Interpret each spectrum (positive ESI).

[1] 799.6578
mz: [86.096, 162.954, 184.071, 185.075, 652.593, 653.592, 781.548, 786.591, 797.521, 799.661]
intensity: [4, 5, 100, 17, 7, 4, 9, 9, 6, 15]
assignment: ["C5H12N+", "C2N2O5P+", "C5H15NO4P+", null, null, null, null, null, null, "precursor"]
Assignment: Likely formula C46H91N2O6P ([M+H]+, ion C46H92N2O6P+). Estimated probability 0.75. RT 936 s. Energy setting: 20.

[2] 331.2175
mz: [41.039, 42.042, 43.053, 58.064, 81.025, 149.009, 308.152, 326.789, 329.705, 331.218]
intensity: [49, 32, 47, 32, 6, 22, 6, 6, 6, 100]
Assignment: By mass alone: 58.064 C3H8N+, 43.053 C3H7+, 41.039 C3H5+. RT 967 s. Energy setting: 20.

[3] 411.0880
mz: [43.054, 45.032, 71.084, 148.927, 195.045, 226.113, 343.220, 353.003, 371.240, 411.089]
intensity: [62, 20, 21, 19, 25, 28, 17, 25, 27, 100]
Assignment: By mass alone: 71.084 C5H11+, 45.032 C2H5O+, 43.054 C3H7+. RT 944 s. Energy setting: 20.

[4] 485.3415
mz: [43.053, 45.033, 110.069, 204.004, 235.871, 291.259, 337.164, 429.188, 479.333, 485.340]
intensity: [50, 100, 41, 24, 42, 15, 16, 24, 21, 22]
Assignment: By mass alone: 45.033 C2H5O+, 43.053 C3H7+. RT 953 s. Energy setting: 20.

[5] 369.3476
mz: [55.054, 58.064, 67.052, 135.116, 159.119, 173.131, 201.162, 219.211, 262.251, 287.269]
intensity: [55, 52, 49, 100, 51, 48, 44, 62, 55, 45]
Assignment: By mass alone: 58.064 C3H8N+, 55.054 C4H7+. RT 935 s. Energy setting: 20.

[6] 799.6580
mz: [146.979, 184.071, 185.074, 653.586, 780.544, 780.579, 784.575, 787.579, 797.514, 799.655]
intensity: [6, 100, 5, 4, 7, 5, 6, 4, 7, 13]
assignment: [null, "C5H15NO4P+", null, null, null, null, null, null, null, null]
Assignment: Likely formula C46H91N2O6P ([M+H]+, ion C46H92N2O6P+). Estimated probability 0.75. RT 986 s. Energy setting: 20.

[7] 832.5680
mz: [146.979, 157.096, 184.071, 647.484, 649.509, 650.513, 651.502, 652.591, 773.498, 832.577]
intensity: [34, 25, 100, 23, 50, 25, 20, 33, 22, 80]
assignment: [null, null, null, null, null, null, null, null, "C43H75NaO8P+ (C3H9N lost)", "precursor"]
Assignment: Best ion formula, uncertain: C46H84NNaO8P+. A better scan would help confirm this. Estimated probability 0.71. RT 952 s. Energy setting: 20.

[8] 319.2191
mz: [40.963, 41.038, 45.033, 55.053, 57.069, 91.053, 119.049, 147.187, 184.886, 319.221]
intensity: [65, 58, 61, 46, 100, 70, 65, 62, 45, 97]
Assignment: By mass alone: 57.069 C4H9+, 55.053 C4H7+, 45.033 C2H5O+, 41.038 C3H5+. RT 958 s. Energy setting: 20.

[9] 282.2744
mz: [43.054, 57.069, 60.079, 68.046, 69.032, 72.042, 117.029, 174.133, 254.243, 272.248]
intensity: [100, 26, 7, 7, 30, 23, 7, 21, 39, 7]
assignment: ["C3H7+", "C4H9+", "C3H10N+", null, "C4H5O+", "C3H6NO+", null, null, null, null]
Assignment: Best ion formula, uncertain: C18H36NO+. A better scan would help confirm this. Estimated probability 0.73. RT 960 s. Energy setting: 20.

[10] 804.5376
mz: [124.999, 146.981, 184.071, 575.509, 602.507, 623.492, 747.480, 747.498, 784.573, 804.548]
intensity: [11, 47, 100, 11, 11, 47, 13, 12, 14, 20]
assignment: [null, "C2H5NaO4P+", null, null, null, null, null, "C41H73NaO8P+ (C3H7N lost)", null, "precursor"]
Assignment: Best ion formula, uncertain: C44H80NNaO8P+. Likely class: Glycerophospholipids. A better scan would help confirm this. Estimated probability 0.87. RT 982 s. Energy setting: 20.

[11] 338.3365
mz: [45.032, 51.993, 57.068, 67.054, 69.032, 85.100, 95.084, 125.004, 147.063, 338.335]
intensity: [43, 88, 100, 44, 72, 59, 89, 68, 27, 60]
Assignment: By mass alone: 85.100 C6H13+, 45.032 C2H5O+. RT 971 s. Energy setting: 20.

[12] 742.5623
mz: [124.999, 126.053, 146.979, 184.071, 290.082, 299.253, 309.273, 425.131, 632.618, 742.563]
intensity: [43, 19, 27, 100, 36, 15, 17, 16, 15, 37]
assignment: ["C2H6O4P+", "C6H8NO2+", null, "C5H15NO4P+", null, null, null, null, null, "precursor"]
Assignment: A weak lead: PC O-34:3, C42H80NO7P, [M+H]+. A better scan would help confirm this. Estimated probability 0.69. RT 922 s. Energy setting: 20.

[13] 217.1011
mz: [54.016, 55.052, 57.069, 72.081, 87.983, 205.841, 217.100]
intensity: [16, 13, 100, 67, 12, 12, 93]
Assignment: By mass alone: 72.081 C4H10N+, 57.069 C4H9+, 55.052 C4H7+. Candidate ion formulas, none certain: C9H17N2O2S+ (score 0.08, explains 77%). RT 943 s. Energy setting: 20.

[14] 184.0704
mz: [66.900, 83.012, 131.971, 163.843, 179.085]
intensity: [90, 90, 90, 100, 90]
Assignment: Best ion formula, uncertain: C5H15NO4P+. Possibly formed in the source. Some main peaks are unassigned, so the spectrum may be mixed. RT 954 s. Energy setting: 20.

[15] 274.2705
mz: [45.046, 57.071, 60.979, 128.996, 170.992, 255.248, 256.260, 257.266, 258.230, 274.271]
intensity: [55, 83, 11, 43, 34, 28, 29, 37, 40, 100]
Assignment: Composition C16H36NO2+; not identified further. A better scan would help confirm this. Some main peaks are unassigned, so the spectrum may be mixed. RT 985 s. Energy setting: 20.

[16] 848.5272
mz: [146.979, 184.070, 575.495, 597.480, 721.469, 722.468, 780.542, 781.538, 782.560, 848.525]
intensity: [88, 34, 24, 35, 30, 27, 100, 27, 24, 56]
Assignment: No confident match or formula. RT 982 s. Energy setting: 20.

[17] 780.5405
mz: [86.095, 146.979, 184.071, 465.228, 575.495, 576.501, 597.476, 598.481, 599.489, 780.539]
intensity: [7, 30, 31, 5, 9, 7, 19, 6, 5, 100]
assignment: ["C5H12N+", null, null, null, null, null, null, null, null, "precursor"]
Assignment: Best ion formula, uncertain: C42H80NNaO8P+. Estimated probability 0.64. RT 935 s. Energy setting: 20.

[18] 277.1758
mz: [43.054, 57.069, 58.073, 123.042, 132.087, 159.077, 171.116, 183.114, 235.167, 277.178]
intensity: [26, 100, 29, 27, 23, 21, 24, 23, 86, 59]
assignment: ["C3H7+", "C4H9+", null, "C7H7O2+ (C10H18O lost)", null, null, "C13H15+ (C4H10O3 lost)", "C14H15+ (C3H10O3 lost)", "C15H23O2+ (C2H2O lost)", "precursor"]
Assignment: Best ion formula, uncertain: C17H25O3+. A better scan would help confirm this. Estimated probability 0.70. RT 927 s. Energy setting: 20.

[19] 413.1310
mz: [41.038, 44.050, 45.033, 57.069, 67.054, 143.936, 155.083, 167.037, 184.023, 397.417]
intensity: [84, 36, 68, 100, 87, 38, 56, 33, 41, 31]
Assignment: By mass alone: 57.069 C4H9+, 45.033 C2H5O+, 44.050 C2H6N+, 41.038 C3H5+. Candidate ion formulas, none certain: C21H21N2O7+ (score 0.09, explains 64%). RT 952 s. Energy setting: 20.

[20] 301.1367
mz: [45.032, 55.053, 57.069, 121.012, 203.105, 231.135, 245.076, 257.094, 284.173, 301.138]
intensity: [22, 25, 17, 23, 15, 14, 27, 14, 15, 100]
assignment: ["C2H5O+", "C4H7+", "C4H9+", null, null, null, "C12H14NaO4+ (C4H8 lost)", null, null, "precursor"]
Assignment: Tentatively MEHP, CCCCC(CC)COC(=O)c1ccccc1C(=O)O (C16H22O4, [M+Na]+). A better scan would help confirm this. Estimated probability 0.59. RT 959 s. Energy setting: 20.
Ranked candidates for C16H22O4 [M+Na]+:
MEHP, CCCCC(CC)COC(=O)c1ccccc1C(=O)O, p=59%
Diisobutyl phthalate, CC(C)COC(=O)c1ccccc1C(=O)OCC(C)C, p=6%
other, p=35%

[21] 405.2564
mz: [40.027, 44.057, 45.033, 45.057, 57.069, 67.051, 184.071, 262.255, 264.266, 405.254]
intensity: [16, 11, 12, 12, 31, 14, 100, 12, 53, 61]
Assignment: By mass alone: 57.069 C4H9+, 45.033 C2H5O+. RT 930 s. Energy setting: 20.

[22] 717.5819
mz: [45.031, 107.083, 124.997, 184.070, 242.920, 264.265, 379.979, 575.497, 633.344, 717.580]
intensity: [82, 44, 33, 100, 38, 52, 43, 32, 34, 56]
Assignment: Best ion formula, uncertain: C40H82N2O6P+. RT 953 s. Energy setting: 20.

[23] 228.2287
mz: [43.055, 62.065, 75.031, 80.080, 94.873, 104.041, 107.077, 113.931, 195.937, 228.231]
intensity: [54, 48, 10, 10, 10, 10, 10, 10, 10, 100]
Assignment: Composition C14H30NO+; not identified further. A better scan would help confirm this. RT 978 s. Energy setting: 20.

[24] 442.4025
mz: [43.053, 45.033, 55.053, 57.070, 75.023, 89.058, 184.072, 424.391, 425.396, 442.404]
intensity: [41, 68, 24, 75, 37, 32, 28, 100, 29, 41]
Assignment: Precursor loses H2O to 424.391. Candidate ion formulas, none certain: C30H52NO+ (score 0.90, explains 55%). If right, neutral C30H51NO, [M+H]+. If C30H52NO+: fragment formulas: 424.391 C30H50N+, 57.070 C4H9+, 55.053 C4H7+, 45.033 C2H5O+, 43.053 C3H7+. RT 923 s. Energy setting: 20.

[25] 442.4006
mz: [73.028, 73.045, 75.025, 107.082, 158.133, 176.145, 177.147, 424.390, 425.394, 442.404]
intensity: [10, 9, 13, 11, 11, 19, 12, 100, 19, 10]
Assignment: Precursor loses H2O to 424.390. Candidate ion formulas, none certain: C30H52NO+ (score 0.83, explains 35%). If right, neutral C30H51NO, [M+H]+. RT 947 s. Energy setting: 20.

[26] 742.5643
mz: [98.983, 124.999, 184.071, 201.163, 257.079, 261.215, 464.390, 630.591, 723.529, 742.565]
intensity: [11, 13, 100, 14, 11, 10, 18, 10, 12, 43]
assignment: ["H4O4P+", "C2H6O4P+", "C5H15NO4P+", "C15H21+", null, null, null, null, null, "precursor"]
Assignment: A weak lead: PC O-34:3, C42H80NO7P, [M+H]+. Estimated probability 0.58. RT 958 s. Energy setting: 20.

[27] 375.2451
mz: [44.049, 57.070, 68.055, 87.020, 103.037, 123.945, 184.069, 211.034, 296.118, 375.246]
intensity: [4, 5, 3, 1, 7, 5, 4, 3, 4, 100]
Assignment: By mass alone: 103.037 C4H7O3+, 57.070 C4H9+, 44.049 C2H6N+. RT 949 s. Energy setting: 20.

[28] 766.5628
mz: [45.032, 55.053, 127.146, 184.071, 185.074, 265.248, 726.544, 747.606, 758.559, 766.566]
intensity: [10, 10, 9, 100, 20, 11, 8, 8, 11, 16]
assignment: ["C2H5O+", "C4H7+", "C9H19+", "C5H15NO4P+", null, null, "C41H77NO7P+ (C3H4 lost)", null, null, "precursor"]
Assignment: Best ion formula, uncertain: C44H81NO7P+. Estimated probability 0.58. RT 956 s. Energy setting: 20.

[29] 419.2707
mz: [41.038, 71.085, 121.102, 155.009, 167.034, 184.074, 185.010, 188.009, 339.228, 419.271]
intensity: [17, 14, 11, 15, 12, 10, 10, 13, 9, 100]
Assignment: By mass alone: 121.102 C9H13+, 71.085 C5H11+, 41.038 C3H5+. RT 950 s. Energy setting: 20.

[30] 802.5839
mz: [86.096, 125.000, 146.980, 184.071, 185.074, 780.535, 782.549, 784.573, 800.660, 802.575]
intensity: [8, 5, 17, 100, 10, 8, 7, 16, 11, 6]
assignment: ["C5H12N+", "C2H6O4P+", null, "C5H15NO4P+", null, null, null, "C44H83NO8P+ (H2O lost)", null, null]
Assignment: Likely formula C44H84NO9P ([M+H]+, ion C44H85NO9P+). Likely class: Glycerophospholipids. Estimated probability 0.83. RT 987 s. Energy setting: 20.

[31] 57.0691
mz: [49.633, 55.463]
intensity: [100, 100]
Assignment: Best ion formula, uncertain: C4H9+. Possibly formed in the source. RT 934 s. Energy setting: 20.

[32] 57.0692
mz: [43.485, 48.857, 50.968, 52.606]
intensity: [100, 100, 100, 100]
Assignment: Best ion formula, uncertain: C4H9+. Possibly formed in the source. Some main peaks are unassigned, so the spectrum may be mixed. RT 954 s. Energy setting: 20.

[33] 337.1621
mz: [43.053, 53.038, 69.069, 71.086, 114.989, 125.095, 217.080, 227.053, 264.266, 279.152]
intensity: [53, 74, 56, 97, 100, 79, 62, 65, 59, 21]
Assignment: By mass alone: 71.086 C5H11+, 69.069 C5H9+, 43.053 C3H7+. RT 968 s. Energy setting: 20.

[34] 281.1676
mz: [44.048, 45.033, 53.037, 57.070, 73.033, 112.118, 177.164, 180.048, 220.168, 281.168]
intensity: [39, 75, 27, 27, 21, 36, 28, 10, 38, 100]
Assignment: By mass alone: 57.070 C4H9+, 45.033 C2H5O+, 44.048 C2H6N+. RT 930 s. Energy setting: 20.

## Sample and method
Organism: Homo sapiens
Instrument: Bruker TIMS tof MS
Material: urine
Extract: FASP filtrate
Sample: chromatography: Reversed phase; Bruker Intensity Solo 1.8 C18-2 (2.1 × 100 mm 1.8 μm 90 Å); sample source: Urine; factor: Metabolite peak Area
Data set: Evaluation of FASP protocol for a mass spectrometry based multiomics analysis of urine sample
